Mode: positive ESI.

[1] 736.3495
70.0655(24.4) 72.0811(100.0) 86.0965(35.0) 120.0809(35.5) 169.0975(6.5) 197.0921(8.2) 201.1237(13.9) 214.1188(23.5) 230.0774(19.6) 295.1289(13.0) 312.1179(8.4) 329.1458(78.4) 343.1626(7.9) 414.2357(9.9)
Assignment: C33H50N7O12+; most likely C33H49N7O12 as [M+H]+. No structure assigned. RT = 173 s.
Annotated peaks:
70.0655 = C4H8N+
72.0811 = C4H10N+
86.0965 = C5H12N+
120.0809 = C8H10N+
169.0975 = C8H13N2O2+
197.0921 = C9H13N2O3+
201.1237 = C9H17N2O3+
214.1188 = C9H16N3O3+
230.0774 = C8H12N3O5+
295.1289 = C14H19N2O5+
414.2357 = C18H32N5O6+
Possible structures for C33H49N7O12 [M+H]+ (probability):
CCC(C)C(NC(=O)C(CC(=O)O)NC(=O)C(CC(N)=O)NC(=O)C(N)C(C)C)C(=O)NC(Cc1ccccc1)C(=O)NC(CCC(=O)O)C(=O)O (in silico): 0.10
something else: 0.90

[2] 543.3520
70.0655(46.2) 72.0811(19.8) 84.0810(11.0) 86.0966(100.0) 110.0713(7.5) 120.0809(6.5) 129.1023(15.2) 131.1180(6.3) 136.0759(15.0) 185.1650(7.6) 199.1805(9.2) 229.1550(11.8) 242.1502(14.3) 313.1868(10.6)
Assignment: C25H47N6O7+; most likely C25H46N6O7 as [M+H]+. No structure assigned. Likely class: Carboxylic acids and derivatives. This scan alone may not settle the call. RT = 172 s.
Annotated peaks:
70.0655 = C4H8N+
72.0811 = C4H10N+
84.0810 = C5H10N+
86.0966 = C5H12N+
110.0713 = C5H8N3+
120.0809 = C8H10N+
131.1180 = C6H15N2O+
136.0759 = C8H10NO+
185.1650 = C10H21N2O+
199.1805 = C11H23N2O+
229.1550 = C11H21N2O3+
242.1502 = C11H20N3O3+
313.1868 = C14H25N4O4+

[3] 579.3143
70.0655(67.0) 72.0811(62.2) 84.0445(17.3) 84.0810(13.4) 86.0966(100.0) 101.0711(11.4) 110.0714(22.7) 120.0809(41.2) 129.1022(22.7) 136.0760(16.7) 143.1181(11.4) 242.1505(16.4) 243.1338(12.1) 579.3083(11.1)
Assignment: Ion formula probably C27H43N6O8+. Another ion of the same compound would help confirm this. RT = 175 s.
Annotated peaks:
70.0655 = C4H8N+
72.0811 = C4H10N+
84.0445 = C4H6NO+
84.0810 = C5H10N+
86.0966 = C5H12N+
101.0711 = C4H9N2O+
110.0714 = C5H8N3+
120.0809 = C8H10N+
136.0760 = C8H10NO+
143.1181 = C7H15N2O+
242.1505 = C11H20N3O3+
243.1338 = C11H19N2O4+
579.3083 = precursor

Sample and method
Species: Mus musculus
MS platform: Q Exactive
Sample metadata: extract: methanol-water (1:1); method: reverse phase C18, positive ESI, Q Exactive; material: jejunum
Title: ABX 3D Mouse Plates 1-16
Keywords: 3DMouse
Repository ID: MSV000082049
